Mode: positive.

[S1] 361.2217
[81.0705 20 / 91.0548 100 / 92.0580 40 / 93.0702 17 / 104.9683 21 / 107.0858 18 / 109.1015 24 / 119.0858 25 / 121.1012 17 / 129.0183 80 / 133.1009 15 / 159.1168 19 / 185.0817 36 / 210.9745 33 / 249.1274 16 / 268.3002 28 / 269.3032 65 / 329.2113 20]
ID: Best ion formula, uncertain: C18H33O7+. (p = 0.57). Eluted at 648 s.
Fragment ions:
185.0817 C9H13O4+
159.1168 C12H15+
133.1009 C10H13+
129.0183 C5H5O4+
121.1012 C9H13+
119.0858 C9H11+
109.1015 C8H13+
107.0858 C8H11+
93.0702 C7H9+
91.0548 C7H7+
81.0705 C6H9+

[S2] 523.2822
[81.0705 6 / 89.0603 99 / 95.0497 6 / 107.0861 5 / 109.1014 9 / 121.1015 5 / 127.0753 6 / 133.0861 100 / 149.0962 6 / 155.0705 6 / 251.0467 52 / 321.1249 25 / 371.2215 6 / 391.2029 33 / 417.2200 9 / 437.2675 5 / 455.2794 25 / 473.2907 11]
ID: By mass alone: 155.0705 C8H11O3+, 149.0962 C10H13O+, 133.0861 C6H13O3+, 127.0753 C7H11O2+, 109.1014 C8H13+, 95.0497 C6H7O+, 89.0603 C4H9O2+, 81.0705 C6H9+. Commonly read as 133.0861 (polyethylene glycol unit), 89.0603 (polyethylene glycol unit), though other structures fit. Formula candidates: C28H44O7P+, score 0.26. Eluted at 649 s.

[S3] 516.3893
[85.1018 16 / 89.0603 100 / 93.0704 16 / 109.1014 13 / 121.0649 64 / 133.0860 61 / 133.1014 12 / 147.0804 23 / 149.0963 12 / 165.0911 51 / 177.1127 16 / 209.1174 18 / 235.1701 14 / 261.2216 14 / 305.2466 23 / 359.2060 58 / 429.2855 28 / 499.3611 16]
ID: Composition C28H54NO7+; not identified further. A better scan would help confirm this. (p = 0.91). Eluted at 649 s.
Fragment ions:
429.2855 C23H41O7+ (loss of C5H13N)
359.2060 C18H31O7+
261.2216 C18H29O+
235.1701 C15H23O2+
209.1174 C12H17O3+
165.0911 C10H13O2+
149.0963 C10H13O+
147.0804 C10H11O+
133.1014 C10H13+
121.0649 C8H9O+
109.1014 C8H13+
93.0704 C7H9+
85.1018 C6H13+

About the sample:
Source given for the study: environmental samples
Instrument: Q Exactive
Study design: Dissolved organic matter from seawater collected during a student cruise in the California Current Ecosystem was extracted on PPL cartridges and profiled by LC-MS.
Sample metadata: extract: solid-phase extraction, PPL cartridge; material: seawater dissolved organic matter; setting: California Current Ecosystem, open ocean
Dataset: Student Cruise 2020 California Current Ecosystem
Keywords: DOM, Ocean, CCE
Accession: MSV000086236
